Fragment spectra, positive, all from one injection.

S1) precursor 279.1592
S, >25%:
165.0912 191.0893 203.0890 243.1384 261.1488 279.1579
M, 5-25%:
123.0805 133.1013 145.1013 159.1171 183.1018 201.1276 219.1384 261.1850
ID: C16H23O4+; most likely C16H22O4 as [M+H]+. No structure assigned. Confidence 0.77. tR 7.7 min.
Fragment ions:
- 279.1579 precursor
- 261.1488 C16H21O3+
- 243.1384 C16H19O2+
- 219.1384 C14H19O2+
- 201.1276 C14H17O+
- 183.1018 C10H15O3+
- 165.0912 C10H13O2+
- 159.1171 C12H15+
- 145.1013 C11H13+

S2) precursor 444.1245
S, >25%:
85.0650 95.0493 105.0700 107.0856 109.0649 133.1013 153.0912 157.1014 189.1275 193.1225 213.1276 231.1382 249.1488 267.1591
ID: Fragments with one fitting formula: 157.1014 C12H13+, 153.0912 C9H13O2+, 109.0649 C7H9O+, 107.0856 C8H11+, 105.0700 C8H9+, 95.0493 C6H7O+, 85.0650 C5H9O+. Formula candidates: C17H22N3O11+, score 0.16. tR 7.7 min.

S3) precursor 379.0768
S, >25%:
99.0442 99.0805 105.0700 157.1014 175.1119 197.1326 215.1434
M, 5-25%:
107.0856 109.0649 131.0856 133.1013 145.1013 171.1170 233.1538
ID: Formula candidates: C16H20BrN4O2+, score 0.71; C19H20ClO4S+, score 0.11. If right, neutral C16H19BrN4O2, [M+H]+. If C16H20BrN4O2+: assigned ions: 175.1119 C12H15O+, 171.1170 C13H15+, 157.1014 C12H13+, 145.1013 C11H13+, 131.0856 C10H11+, 109.0649 C7H9O+, 107.0856 C8H11+, 105.0700 C8H9+, 99.0805 C6H11O+, 99.0442 C5H7O2+. tR 7.8 min.

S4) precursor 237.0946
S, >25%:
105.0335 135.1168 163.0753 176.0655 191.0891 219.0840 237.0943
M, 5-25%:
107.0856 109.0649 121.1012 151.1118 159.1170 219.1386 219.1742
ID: C13H17O2S+; most likely C13H16O2S as [M+H]+. No structure assigned. Confidence 0.71. tR 7.8 min.
Fragment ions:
- 237.0943 precursor
- 219.0840 C13H15OS+
- 191.0891 C12H15S+
- 176.0655 C11H12S+•
- 163.0753 C10H11O2+
- 159.1170 C12H15+
- 151.1118 C10H15O+
- 135.1168 C10H15+
- 109.0649 C7H9O+
- 107.0856 C8H11+
- 105.0335 C7H5O+

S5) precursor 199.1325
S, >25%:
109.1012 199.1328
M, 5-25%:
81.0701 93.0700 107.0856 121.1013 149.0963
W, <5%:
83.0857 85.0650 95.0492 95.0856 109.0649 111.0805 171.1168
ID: C11H19O3+; most likely C11H18O3 as [M+H]+. No structure assigned. Confidence 0.87. tR 7.9 min.
Fragment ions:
- 199.1328 precursor
- 149.0963 C10H13O+
- 111.0805 C7H11O+
- 109.1012 C8H13+
- 109.0649 C7H9O+
- 107.0856 C8H11+
- 95.0856 C7H11+
- 95.0492 C6H7O+
- 93.0700 C7H9+
- 85.0650 C5H9O+
- 83.0857 C6H11+
- 81.0701 C6H9+

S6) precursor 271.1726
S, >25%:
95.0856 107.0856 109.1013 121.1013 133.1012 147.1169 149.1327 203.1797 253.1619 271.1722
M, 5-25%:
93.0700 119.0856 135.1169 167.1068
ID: Tentative composition C15H27O2S+. This scan alone may not settle the call. Confidence 0.90. tR 8.0 min.
Fragment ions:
- 271.1722 precursor
- 253.1619 C15H25OS+
- 203.1797 C15H23+
- 167.1068 C10H15O2+
- 149.1327 C11H17+
- 147.1169 C11H15+
- 135.1169 C10H15+
- 119.0856 C9H11+
- 109.1013 C8H13+
- 107.0856 C8H11+
- 95.0856 C7H11+
- 93.0700 C7H9+

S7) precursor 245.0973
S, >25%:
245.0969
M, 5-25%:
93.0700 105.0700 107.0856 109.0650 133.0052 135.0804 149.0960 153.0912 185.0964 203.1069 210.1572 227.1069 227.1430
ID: C13H18NaOS+; most likely C13H18OS as [M+Na]+. No structure assigned. Another ion of the same compound would help confirm this. Confidence 0.76. tR 8.0 min.
Fragment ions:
- 245.0969 precursor
- 149.0960 C10H13O+
- 135.0804 C9H11O+
- 109.0650 C7H9O+
- 107.0856 C8H11+
- 105.0700 C8H9+
- 93.0700 C7H9+

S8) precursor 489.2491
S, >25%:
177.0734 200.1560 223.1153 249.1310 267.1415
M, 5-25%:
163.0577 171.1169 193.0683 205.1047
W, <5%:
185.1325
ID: Fragments with one fitting formula: 171.1169 C13H15+. Formula candidates: C28H41O3S2+, score 0.08. tR 8.1 min.

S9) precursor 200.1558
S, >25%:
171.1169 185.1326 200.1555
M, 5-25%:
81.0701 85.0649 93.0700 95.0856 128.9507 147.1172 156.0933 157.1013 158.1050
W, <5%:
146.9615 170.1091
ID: Fragments with one fitting formula: 171.1169 C13H15+, 157.1013 C12H13+, 147.1172 C11H15+. tR 8.1 min.

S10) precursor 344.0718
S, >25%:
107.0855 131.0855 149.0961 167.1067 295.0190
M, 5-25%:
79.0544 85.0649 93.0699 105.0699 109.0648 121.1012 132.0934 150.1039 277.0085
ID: Fragments with one fitting formula: 131.0855 C10H11+, 109.0648 C7H9O+, 107.0855 C8H11+, 105.0699 C8H9+, 93.0699 C7H9+, 85.0649 C5H9O+, 79.0544 C6H7+. Formula candidates: C15H19ClNO4S+, score 0.16. tR 8.1 min.

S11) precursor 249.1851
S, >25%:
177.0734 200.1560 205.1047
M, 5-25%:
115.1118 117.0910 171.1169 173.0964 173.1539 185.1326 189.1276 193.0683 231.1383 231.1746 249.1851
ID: The ion is C16H25O2+. tR 8.3 min.

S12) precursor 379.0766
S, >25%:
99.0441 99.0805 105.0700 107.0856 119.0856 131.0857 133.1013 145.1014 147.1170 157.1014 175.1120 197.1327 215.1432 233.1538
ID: Fragments with one fitting formula: 157.1014 C12H13+, 147.1170 C11H15+, 145.1014 C11H13+, 131.0857 C10H11+, 119.0856 C9H11+, 107.0856 C8H11+, 105.0700 C8H9+, 99.0805 C6H11O+, 99.0441 C5H7O2+. tR 8.5 min.

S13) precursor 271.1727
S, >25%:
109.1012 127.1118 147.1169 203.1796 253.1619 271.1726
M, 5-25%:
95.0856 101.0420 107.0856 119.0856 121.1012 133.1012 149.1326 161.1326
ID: Tentative composition C15H27O2S+. This scan alone may not settle the call. Confidence 0.90. tR 8.5 min.
Fragment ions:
- 271.1726 precursor
- 253.1619 C15H25OS+
- 203.1796 C15H23+
- 161.1326 C12H17+
- 149.1326 C11H17+
- 147.1169 C11H15+
- 127.1118 C8H15O+
- 119.0856 C9H11+
- 109.1012 C8H13+
- 107.0856 C8H11+
- 101.0420 C5H9S+
- 95.0856 C7H11+

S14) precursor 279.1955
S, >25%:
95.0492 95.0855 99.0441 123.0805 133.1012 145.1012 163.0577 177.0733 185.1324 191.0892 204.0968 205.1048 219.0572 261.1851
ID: The ion is C17H27O3+. Confidence 0.99. tR 8.5 min.
Fragment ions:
- 261.1851 C17H25O2+
- 185.1324 C14H17+
- 145.1012 C11H13+
- 99.0441 C5H7O2+
- 95.0855 C7H11+
- 95.0492 C6H7O+

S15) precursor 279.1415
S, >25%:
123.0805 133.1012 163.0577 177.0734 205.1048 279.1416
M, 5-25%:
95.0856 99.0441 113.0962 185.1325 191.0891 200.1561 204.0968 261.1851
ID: Formula candidates: C16H23O2S+, score 0.61. If C16H23O2S+: main product ions: 205.1048 C13H17S+, 191.0891 C12H15S+, 185.1325 C14H17+, 177.0734 C11H13S+, 163.0577 C10H11S+, 113.0962 C7H13O+, 99.0441 C5H7O2+, 95.0856 C7H11+. tR 8.5 min.

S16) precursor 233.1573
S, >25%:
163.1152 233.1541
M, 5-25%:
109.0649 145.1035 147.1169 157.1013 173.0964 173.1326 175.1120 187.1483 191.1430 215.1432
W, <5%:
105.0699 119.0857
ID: Tentative composition C12H25O2S+. Another ion of the same compound would help confirm this. Confidence 0.88. tR 8.5 min.
Fragment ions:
- 163.1152 C8H19OS+
- 147.1169 C11H15+
- 119.0857 C9H11+
- 109.0649 C7H9O+
- 105.0699 C8H9+

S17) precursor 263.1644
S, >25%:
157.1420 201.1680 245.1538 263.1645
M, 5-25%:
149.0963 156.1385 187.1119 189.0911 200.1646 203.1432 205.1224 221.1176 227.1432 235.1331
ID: The ion is C16H23O3+. Confidence 1.00. tR 8.8 min.
Fragment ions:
- 263.1645 precursor
- 245.1538 C16H21O2+
- 235.1331 C14H19O3+
- 227.1432 C16H19O+
- 221.1176 C13H17O3+
- 205.1224 C13H17O2+
- 203.1432 C14H19O+
- 189.0911 C12H13O2+
- 187.1119 C13H15O+
- 149.0963 C10H13O+

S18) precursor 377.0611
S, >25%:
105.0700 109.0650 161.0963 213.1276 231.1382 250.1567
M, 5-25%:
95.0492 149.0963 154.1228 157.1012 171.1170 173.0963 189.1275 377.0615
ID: Fragments with one fitting formula: 171.1170 C13H15+, 157.1012 C12H13+, 154.1228 C9H16NO+, 149.0963 C10H13O+, 109.0650 C7H9O+, 105.0700 C8H9+, 95.0492 C6H7O+. tR 8.8 min.

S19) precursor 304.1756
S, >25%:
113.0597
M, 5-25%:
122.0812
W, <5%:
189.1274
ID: Tentatively C=C(C)C(=O)OCCOCCOCCOC(=O)C(=C)C or a related isomer (C14H22O6, [M+NH4]+). Confidence 0.50. tR 8.8 min.
Fragment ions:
- 189.1274 C13H17O+
- 113.0597 C6H9O2+
Structure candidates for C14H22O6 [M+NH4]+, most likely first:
- C=C(C)C(=O)OCCOCCOCCOC(=O)C(=C)C: 0.42
- not listed: 0.58

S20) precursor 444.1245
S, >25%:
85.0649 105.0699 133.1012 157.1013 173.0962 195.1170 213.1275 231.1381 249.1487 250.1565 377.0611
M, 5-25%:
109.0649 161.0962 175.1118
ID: Fragments with one fitting formula: 157.1013 C12H13+, 109.0649 C7H9O+, 105.0699 C8H9+, 85.0649 C5H9O+. Formula candidates: C17H22N3O11+, score 0.19. tR 8.8 min.

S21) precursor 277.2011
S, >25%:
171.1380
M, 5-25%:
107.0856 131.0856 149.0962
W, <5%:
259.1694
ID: Tentative composition C14H29O5+. Confidence 0.54. tR 8.8 min.
Fragment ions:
- 171.1380 C10H19O2+
- 149.0962 C10H13O+
- 131.0856 C10H11+
- 107.0856 C8H11+
Structure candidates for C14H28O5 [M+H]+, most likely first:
- 2-[2-(2-hydroxyethoxy)ethoxy]ethyl 2-ethylhexanoate, CCCCC(CC)C(=O)OCCOCCOCCO: 0.20
- 2-[2-(2-hydroxyethoxy)ethoxy]ethyl octanoate, CCCCCCCC(=O)OCCOCCOCCO: 0.11
- not listed: 0.69

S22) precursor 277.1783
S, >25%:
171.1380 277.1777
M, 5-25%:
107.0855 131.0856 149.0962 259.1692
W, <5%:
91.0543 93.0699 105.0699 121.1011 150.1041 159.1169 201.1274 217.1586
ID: Fragments with one fitting formula: 171.1380 C10H19O2+, 149.0962 C10H13O+, 131.0856 C10H11+, 107.0855 C8H11+, 105.0699 C8H9+. tR 8.9 min.

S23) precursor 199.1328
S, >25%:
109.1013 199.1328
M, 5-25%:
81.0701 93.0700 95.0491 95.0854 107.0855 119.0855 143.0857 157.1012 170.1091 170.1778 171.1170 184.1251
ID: C11H19O3+; most likely C11H18O3 as [M+H]+. No structure assigned. Confidence 0.88. tR 9.4 min.
Fragment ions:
- 199.1328 precursor
- 119.0855 C9H11+
- 109.1013 C8H13+
- 107.0855 C8H11+
- 95.0854 C7H11+
- 95.0491 C6H7O+
- 93.0700 C7H9+
- 81.0701 C6H9+

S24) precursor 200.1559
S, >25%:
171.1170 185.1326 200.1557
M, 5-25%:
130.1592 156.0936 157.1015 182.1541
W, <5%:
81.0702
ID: Fragments with one fitting formula: 171.1170 C13H15+, 157.1015 C12H13+. tR 9.4 min.

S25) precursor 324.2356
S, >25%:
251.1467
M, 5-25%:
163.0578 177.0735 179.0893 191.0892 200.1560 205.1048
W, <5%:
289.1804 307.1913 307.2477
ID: Tentative composition C19H34NOS+. Confidence 0.56. tR 9.5 min.
Fragment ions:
- 251.1467 C15H23OS+
- 179.0893 C11H15S+
- 177.0735 C11H13S+
- 163.0578 C10H11S+

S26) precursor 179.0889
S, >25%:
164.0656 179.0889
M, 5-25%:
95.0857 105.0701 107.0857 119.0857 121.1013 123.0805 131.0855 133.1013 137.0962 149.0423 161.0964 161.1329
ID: Tentative composition C11H15S+. Confidence 0.72. tR 9.5 min.
Fragment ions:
- 179.0889 precursor
- 164.0656 C10H12S+•
- 149.0423 C9H9S+
- 131.0855 C10H11+
- 119.0857 C9H11+
- 107.0857 C8H11+
- 105.0701 C8H9+
- 95.0857 C7H11+

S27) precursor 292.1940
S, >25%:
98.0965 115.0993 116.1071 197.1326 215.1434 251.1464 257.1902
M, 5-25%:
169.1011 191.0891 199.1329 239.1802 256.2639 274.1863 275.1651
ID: The ion is C14H30NO3S+. Some main peaks are unassigned, so the spectrum may be mixed. tR 9.5 min.

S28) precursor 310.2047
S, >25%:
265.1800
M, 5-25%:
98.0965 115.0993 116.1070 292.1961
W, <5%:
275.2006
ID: Tentative composition C14H32NO4S+. This scan alone may not settle the call. Some main peaks are unassigned, so the spectrum may be mixed. tR 9.6 min.

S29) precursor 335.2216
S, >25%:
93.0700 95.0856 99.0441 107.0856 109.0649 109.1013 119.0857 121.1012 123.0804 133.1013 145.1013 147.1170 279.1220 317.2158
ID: C20H31O4+; most likely C20H30O4 as [M+H]+. No structure assigned. Confidence 0.71. tR 9.6 min.
Fragment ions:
- 147.1170 C11H15+
- 145.1013 C11H13+
- 119.0857 C9H11+
- 109.1013 C8H13+
- 109.0649 C7H9O+
- 107.0856 C8H11+
- 99.0441 C5H7O2+
- 95.0856 C7H11+
- 93.0700 C7H9+

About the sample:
Source given for the study: environmental samples
Mass spectrometer: Q Exactive
Study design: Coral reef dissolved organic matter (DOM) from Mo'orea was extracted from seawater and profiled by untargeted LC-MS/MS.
Method: Q Exactive LC-MS/MS, PPL extract
Material: seawater DOM (PPL extract)
Setting: coral reef, Mo'orea
Study: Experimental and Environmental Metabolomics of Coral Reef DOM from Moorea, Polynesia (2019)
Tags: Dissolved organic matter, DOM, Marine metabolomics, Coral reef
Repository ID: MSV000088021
